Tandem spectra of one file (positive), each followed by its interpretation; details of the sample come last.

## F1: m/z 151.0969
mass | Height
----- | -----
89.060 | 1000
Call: Likely Triethylene glycol, OCCOCCOCCO (C6H14O4, [M+H]+). Likely class: Organooxygen compounds. Estimated probability 0.81. Observed at 260 s. Energy setting: 30.
Candidates for C6H14O4 [M+H]+, with the chance of each: Triethylene glycol, OCCOCCOCCO: 0.81 | something else: 0.19
Peak assignments: 89.060 C4H9O2+ from *CCOCCO

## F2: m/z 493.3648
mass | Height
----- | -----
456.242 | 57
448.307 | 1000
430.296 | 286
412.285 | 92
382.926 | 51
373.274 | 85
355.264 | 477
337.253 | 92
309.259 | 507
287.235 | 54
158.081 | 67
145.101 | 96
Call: Likely formula C28H45NO5 ([M+NH4]+, ion C28H49N2O5+). Estimated probability 0.80. Observed at 263 s. Energy setting: 30.
Peak assignments: 145.101 C11H13+ | 158.081 C7H12NO3+ | 373.274 C24H37O3+ | 412.285 C26H38NO3+ | 430.296 C26H40NO4+ | 448.307 C26H42NO5+

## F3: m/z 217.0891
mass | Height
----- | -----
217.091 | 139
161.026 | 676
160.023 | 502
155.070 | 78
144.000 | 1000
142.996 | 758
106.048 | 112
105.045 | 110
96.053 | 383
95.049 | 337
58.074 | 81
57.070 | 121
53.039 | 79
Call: Probably not a sample metabolite as such: magnesium adduct ion, MgC4H16N3O4Na+. Estimated probability 0.55. Observed at 263 s. Energy setting: 30.

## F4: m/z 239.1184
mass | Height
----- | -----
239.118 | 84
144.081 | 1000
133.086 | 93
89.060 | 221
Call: Best ion formula, uncertain: C15H15N2O+. Estimated probability 0.62. Observed at 260 s. Energy setting: 30.
Candidates for C15H14N2O [M+H]+, with the chance of each: O=c1ccccn1CCc1c[nH]c2ccccc12 (in silico): 0.11 | 1-[2-(1H-indol-3-yl)ethyl]pyrrole-2-carbaldehyde, O=Cc1cccn1CCc1c[nH]c2ccccc12: 0.05 | something else: 0.84
Peak assignments: 144.081 C10H10N+ | 239.118 C15H15N2O+ precursor

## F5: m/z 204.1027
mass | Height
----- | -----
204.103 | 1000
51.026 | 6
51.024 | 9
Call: Ion formula C12H14NO2+; adduct and structure open. This scan alone may not settle the call. Estimated probability 0.96. Observed at 264 s. Energy setting: 30.
Peak assignments: 51.024 C4H3+ | 204.103 C12H14NO2+ precursor

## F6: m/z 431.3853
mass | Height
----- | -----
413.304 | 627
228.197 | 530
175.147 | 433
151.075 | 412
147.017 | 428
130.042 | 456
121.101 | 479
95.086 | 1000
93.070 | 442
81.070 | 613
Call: Best ion formula, uncertain: C24H51N2O4+. This scan alone may not settle the call. Estimated probability 0.77. Observed at 262 s. Energy setting: 30.
Peak assignments: 81.070 C6H9+ | 93.070 C7H9+ | 95.086 C7H11+ | 121.101 C9H13+ | 151.075 C9H11O2+

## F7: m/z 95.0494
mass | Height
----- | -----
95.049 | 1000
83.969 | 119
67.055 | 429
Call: Ion formula C6H7O+; adduct and structure open. This scan alone may not settle the call. Estimated probability 0.93. Observed at 265 s. Energy setting: 30.
Peak assignments: 67.055 C5H7+ | 95.049 C6H7O+ precursor

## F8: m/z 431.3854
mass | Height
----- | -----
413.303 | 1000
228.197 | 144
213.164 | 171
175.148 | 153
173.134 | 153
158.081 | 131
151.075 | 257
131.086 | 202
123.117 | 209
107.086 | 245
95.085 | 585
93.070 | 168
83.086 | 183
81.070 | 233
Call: Best ion formula, uncertain: C24H51N2O4+. This scan alone may not settle the call. Estimated probability 0.77. Observed at 266 s. Energy setting: 30.
Peak assignments: 81.070 C6H9+ | 83.086 C6H11+ | 93.070 C7H9+ | 95.085 C7H11+ | 107.086 C8H11+ | 123.117 C9H15+ | 131.086 C10H11+ | 151.075 C9H11O2+ | 158.081 C7H12NO3+ | 173.134 C13H17+ | 175.148 C13H19+ | 213.164 C16H21+ | 228.197 C13H26NO2+

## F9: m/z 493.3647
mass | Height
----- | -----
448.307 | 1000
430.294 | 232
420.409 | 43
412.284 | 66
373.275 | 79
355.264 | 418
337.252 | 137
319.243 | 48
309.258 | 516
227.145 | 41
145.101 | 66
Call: Neutral losses: C2H7N to 448.307. Fragments with one fitting formula: 145.101 C11H13+. Observed at 259 s. Energy setting: 30.

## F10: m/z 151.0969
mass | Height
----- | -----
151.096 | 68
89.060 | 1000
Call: Likely Triethylene glycol, OCCOCCOCCO (C6H14O4, [M+H]+). Likely class: Organooxygen compounds. Estimated probability 0.77. Observed at 264 s. Energy setting: 30.
Candidates for C6H14O4 [M+H]+, with the chance of each: Triethylene glycol, OCCOCCOCCO: 0.77 | something else: 0.23
Peak assignments: 89.060 C4H9O2+ from *CCOCCO | 151.096 C6H15O4+ precursor

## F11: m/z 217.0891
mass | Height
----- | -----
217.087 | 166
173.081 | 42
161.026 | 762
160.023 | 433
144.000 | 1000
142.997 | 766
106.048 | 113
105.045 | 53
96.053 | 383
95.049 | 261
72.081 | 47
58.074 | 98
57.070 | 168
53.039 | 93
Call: Probably not a sample metabolite as such: magnesium adduct ion, MgC4H16N3O4Na+. Estimated probability 0.55. Observed at 259 s. Energy setting: 30.

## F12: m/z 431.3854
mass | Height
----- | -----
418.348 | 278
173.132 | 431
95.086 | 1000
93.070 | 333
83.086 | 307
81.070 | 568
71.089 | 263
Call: Best ion formula, uncertain: C24H51N2O4+. This scan alone may not settle the call. Estimated probability 0.77. Observed at 259 s. Energy setting: 30.
Peak assignments: 81.070 C6H9+ | 83.086 C6H11+ | 93.070 C7H9+ | 95.086 C7H11+ | 173.132 C13H17+

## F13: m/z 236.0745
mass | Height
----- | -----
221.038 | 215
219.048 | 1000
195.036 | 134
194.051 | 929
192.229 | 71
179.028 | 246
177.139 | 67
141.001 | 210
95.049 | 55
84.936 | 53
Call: Diphenylsulfone, O=S(=O)(c1ccccc1)c1ccccc1; C12H10O2S, [M+NH4]+. No standard was run. Observed at 265 s. Energy setting: 30.

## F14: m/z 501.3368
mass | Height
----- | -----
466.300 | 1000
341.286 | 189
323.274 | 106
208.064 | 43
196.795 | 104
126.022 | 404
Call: [M+NH4]+ of C26H45NO5S; best candidate, uncertain: Taurolithocholic acid, CC(CCC(=O)NCCS(=O)(=O)O)C1CCC2C3CCC4CC(O)CCC4(C)C3CCC12C. Likely class: Steroids and steroid derivatives. Estimated probability 0.59. Observed at 265 s. Energy setting: 30.
Candidates for C26H45NO5S [M+NH4]+, with the chance of each: Taurolithocholic acid, CC(CCC(=O)NCCS(=O)(=O)O)C1CCC2C3CCC4CC(O)CCC4(C)C3CCC12C: 0.59 | something else: 0.41
Peak assignments: 126.022 C2H8NO3S+ | 208.064 C7H14NO4S+ | 323.274 C24H35+ | 341.286 C24H37O+ | 466.300 C26H44NO4S+

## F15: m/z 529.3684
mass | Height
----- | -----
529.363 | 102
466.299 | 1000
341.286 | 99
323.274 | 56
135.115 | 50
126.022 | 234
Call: Likely formula C28H49NO5S ([M+NH4]+, ion C28H53N2O5S+). Estimated probability 0.85. Observed at 265 s. Energy setting: 30.
Candidates for C28H49NO5S [M+NH4]+, with the chance of each: CCOC1CCC2(C)C(CCC3C2CCC2(C)C(C(C)CCC(=O)NCCS(=O)(=O)O)CCC32)C1 (in silico): 0.22 | something else: 0.78
Peak assignments: 126.022 C2H8NO3S+ | 466.299 C26H44NO4S+ | 529.363 C28H53N2O5S+ precursor

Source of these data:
Organism or sample type: Homo sapiens
Acquired on: Thermo Q Exactive Plus Orbitrap
Study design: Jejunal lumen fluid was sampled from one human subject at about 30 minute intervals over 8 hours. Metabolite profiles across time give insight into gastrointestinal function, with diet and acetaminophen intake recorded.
Time: time point 16
Material: jejunum lumen supernatant
Method: HILIC, positive mode
This injection: factor: Time point 16
Title: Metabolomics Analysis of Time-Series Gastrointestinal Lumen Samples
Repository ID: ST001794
